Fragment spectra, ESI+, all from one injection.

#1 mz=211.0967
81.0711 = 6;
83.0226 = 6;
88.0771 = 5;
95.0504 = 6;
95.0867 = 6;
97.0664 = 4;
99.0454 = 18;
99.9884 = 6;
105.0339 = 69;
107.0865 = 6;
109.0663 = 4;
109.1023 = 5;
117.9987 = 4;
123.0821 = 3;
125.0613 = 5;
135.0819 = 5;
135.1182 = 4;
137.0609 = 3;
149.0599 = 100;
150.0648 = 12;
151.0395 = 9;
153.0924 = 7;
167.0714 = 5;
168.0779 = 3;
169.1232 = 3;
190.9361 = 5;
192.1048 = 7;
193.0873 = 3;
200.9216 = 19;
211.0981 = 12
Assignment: Tentatively 2-(2-Hydroxyethoxy)ethyl benzoate, O=C(OCCOCCO)c1ccccc1 or a related isomer (C11H14O4, [M+H]+). Likely class: Benzene and substituted derivatives. Confidence 0.52. Eluted at 1.8 min.
Ranked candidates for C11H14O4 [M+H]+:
2-(2-Hydroxyethoxy)ethyl benzoate, O=C(OCCOCCO)c1ccccc1 0.42
not listed 0.58
Fragment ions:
81.0711 = C6H9+
95.0504 = C6H7O+
95.0867 = C7H11+
105.0339 = C7H5O+
107.0865 = C8H11+
109.1023 = C8H13+
149.0599 = C9H9O2+ (loss of C2H6O2)
151.0395 = C8H7O3+ (loss of C3H8O)
153.0924 = C9H13O2+ (loss of C2H2O2)
167.0714 = C9H11O3+ (loss of C2H4O)
211.0981 = C11H15O4+ (precursor)

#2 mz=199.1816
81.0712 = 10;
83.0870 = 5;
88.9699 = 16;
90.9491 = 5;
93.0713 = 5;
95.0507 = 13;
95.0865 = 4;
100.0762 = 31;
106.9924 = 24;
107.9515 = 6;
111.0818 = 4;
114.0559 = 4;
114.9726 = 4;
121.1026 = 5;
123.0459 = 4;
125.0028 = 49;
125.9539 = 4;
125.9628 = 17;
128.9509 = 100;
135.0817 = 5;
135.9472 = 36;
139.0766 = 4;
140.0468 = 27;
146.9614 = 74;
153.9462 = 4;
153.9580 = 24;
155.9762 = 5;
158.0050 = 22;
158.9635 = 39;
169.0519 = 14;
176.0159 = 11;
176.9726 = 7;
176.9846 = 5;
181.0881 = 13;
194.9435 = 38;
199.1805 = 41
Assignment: Ion formula probably C11H23N2O+. This spectrum alone may not be enough to confirm it. Some main peaks are unassigned, so the spectrum may be mixed. Eluted at 1.8 min.

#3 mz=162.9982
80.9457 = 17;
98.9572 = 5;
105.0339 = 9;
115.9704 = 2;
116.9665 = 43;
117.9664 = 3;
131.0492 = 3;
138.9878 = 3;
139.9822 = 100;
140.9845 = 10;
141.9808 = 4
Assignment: Likely inorganic or metal-containing ion. Confidence 0.80. Eluted at 1.8 min.

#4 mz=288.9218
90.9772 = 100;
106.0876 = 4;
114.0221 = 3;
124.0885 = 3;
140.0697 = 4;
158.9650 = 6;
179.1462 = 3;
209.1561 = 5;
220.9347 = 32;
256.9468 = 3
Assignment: Likely inorganic or metal-containing ion. Confidence 0.80. Eluted at 1.8 min.

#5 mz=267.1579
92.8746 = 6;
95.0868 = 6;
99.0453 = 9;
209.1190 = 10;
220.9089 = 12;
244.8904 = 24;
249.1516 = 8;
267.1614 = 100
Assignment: Ion formula probably C15H23O4+. A better scan would help confirm this. Eluted at 1.8 min.

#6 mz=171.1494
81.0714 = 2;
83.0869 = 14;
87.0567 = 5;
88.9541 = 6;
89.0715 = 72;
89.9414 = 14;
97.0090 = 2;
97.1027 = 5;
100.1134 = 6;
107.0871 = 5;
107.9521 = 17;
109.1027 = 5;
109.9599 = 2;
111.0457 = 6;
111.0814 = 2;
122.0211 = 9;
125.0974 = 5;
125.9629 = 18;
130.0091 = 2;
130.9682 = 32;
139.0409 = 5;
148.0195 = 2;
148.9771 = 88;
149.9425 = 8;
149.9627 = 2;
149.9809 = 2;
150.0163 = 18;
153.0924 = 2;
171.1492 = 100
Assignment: Ion formula probably C9H19N2O+. This spectrum alone may not be enough to confirm it. Some main peaks are unassigned, so the spectrum may be mixed. Eluted at 1.8 min.

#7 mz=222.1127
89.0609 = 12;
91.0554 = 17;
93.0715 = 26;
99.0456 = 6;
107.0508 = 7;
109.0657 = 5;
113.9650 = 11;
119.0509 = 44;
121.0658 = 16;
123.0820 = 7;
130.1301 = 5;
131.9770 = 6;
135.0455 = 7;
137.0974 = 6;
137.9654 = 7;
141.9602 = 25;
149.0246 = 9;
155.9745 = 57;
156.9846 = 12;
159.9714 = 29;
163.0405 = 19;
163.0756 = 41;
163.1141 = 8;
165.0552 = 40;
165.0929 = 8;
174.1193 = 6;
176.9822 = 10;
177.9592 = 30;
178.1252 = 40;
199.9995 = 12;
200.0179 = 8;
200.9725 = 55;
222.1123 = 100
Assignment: Ion formula C12H16NO3+; adduct and structure open. Eluted at 1.9 min.

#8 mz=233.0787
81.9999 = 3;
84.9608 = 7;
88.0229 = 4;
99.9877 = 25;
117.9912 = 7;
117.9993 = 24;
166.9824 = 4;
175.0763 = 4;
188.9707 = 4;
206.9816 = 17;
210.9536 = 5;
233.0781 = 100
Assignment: Ion formula C11H14NaO4+; adduct and structure open. This ion alone may not settle the call. Eluted at 1.9 min.

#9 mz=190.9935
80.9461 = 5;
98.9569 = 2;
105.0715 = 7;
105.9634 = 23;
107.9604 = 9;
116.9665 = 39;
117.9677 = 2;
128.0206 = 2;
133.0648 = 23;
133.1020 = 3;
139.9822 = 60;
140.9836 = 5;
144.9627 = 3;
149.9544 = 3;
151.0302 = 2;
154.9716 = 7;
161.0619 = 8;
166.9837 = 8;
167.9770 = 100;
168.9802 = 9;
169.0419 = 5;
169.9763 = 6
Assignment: Likely inorganic or metal-containing ion. Confidence 0.80. Eluted at 1.9 min.

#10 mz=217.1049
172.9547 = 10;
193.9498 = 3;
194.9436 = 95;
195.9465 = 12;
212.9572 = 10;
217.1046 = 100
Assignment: Likely inorganic or metal-containing ion. Confidence 0.80. Eluted at 1.9 min.

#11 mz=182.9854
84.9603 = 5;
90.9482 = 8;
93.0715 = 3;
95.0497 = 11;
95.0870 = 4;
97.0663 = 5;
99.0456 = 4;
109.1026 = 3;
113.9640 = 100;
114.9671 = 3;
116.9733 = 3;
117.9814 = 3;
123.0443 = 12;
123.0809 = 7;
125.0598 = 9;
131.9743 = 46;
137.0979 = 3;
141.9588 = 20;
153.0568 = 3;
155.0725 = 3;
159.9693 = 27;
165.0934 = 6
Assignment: Probably not a sample metabolite as such: iron adduct ion, FeC5H7N2O2+. A better scan would help confirm this. Confidence 0.92. Eluted at 1.9 min.

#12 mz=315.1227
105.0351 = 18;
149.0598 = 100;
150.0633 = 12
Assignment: Ion formula probably C18H19O5+. This ion alone may not settle the call. Confidence 0.80. Eluted at 1.9 min.
Fragment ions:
149.0598 = C9H9O2+

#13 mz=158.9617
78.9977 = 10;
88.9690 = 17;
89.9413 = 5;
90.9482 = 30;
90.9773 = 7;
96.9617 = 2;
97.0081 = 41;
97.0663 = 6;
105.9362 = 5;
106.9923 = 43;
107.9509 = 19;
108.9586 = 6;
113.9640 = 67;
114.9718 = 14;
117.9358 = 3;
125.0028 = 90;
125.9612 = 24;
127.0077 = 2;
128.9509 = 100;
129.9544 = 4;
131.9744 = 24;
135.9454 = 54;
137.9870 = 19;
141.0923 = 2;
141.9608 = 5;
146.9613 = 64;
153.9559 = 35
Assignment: Likely inorganic or metal-containing ion. Confidence 0.80. Eluted at 1.9 min.

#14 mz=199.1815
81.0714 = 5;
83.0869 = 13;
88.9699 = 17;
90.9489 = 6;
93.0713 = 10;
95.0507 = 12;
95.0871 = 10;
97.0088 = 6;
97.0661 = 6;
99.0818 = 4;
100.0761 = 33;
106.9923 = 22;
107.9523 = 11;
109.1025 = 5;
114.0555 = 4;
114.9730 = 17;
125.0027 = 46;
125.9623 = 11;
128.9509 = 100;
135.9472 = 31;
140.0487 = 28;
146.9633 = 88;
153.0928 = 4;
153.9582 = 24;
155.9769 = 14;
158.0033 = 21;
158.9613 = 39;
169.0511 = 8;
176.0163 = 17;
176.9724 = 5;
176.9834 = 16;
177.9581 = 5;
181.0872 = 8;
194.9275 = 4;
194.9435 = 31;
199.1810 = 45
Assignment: Ion formula probably C11H23N2O+. This spectrum alone may not be enough to confirm it. Some main peaks are unassigned, so the spectrum may be mixed. Eluted at 1.9 min.

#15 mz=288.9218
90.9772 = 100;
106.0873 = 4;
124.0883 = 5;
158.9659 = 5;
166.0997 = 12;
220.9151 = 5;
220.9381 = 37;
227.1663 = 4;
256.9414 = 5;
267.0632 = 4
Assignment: Likely inorganic or metal-containing ion. Confidence 0.80. Eluted at 1.9 min.

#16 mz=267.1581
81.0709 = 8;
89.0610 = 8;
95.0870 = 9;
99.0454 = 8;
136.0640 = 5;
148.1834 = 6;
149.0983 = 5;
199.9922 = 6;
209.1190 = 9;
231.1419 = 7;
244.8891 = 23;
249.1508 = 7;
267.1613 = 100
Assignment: Ion formula C15H23O4+; adduct and structure open. A better scan would help confirm this. Eluted at 1.9 min.

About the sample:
Species named by the depositors: Homo sapiens
Mass spectrometer: Q Exactive
Preparation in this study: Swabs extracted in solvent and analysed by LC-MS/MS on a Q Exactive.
Material: car surface swab
Area: passenger
Dataset: MS Group 3 through 3
